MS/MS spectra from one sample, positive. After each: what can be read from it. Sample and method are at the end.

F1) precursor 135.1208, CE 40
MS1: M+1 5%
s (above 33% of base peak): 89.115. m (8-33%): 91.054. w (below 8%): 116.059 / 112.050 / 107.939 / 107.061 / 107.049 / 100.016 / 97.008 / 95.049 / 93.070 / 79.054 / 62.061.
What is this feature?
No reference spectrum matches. No formula scored well. Precursor loses CH2O2 to 89.115. Retention 1.9 min.

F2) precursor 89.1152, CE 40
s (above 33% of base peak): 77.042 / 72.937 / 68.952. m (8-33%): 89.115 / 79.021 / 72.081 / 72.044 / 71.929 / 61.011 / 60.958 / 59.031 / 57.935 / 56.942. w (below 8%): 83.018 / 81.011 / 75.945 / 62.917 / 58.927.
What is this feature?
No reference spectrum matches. No formula scored well. The spectrum may be mixed. Retention 1.9 min.

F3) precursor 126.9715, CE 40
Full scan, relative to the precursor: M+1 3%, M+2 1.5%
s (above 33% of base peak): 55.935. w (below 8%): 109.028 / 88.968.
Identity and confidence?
Reads as inorganic or metal-containing ion. Retention 1.9 min.

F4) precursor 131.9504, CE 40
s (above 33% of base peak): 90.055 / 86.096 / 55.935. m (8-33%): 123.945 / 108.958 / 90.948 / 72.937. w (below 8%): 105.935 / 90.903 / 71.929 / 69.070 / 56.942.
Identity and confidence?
Reads as inorganic or metal-containing ion. The spectrum may be mixed. Retention 1.9 min.

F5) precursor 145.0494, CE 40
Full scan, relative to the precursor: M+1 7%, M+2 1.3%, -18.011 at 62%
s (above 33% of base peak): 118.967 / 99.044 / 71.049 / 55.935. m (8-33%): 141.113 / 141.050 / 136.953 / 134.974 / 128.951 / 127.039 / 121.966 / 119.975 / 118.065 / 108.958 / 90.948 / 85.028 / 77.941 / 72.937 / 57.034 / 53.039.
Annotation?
The ion is C6H9O4+. Some main peaks are unassigned, so the spectrum may be mixed. Retention 2.0 min.

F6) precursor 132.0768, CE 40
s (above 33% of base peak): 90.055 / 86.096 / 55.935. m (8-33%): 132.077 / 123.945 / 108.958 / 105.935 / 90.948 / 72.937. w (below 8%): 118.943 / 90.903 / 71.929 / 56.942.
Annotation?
Reads as inorganic or metal-containing ion. The spectrum may be mixed. Retention 2.0 min.

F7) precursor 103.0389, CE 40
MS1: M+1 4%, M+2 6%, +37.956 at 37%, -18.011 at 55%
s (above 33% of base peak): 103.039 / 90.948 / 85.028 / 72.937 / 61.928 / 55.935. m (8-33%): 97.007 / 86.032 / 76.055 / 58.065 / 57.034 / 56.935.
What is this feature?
Likely formula C4H6O3 ([M+H]+, ion C4H7O3+). Some main peaks are unassigned, so the spectrum may be mixed. Retention 2.0 min.

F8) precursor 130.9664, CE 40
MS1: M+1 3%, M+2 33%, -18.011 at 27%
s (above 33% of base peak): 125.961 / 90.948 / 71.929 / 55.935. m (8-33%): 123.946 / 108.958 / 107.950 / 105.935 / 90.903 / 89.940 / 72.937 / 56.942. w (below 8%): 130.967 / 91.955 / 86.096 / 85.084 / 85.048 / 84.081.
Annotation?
Reads as inorganic or metal-containing ion. Retention 2.0 min.

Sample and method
Sample origin: Homo sapiens
MS platform: Thermo Q Exactive HF-X Orbitrap
This injection: material: monocytes (cultured cells); treatment: beta-glucan; method: reversed phase C18, positive mode; sample source: Cultured cells; chromatography: Reversed phase; ACQUITY UPLC BEH C18 (100 x 2.1mm,1.7um)
Study: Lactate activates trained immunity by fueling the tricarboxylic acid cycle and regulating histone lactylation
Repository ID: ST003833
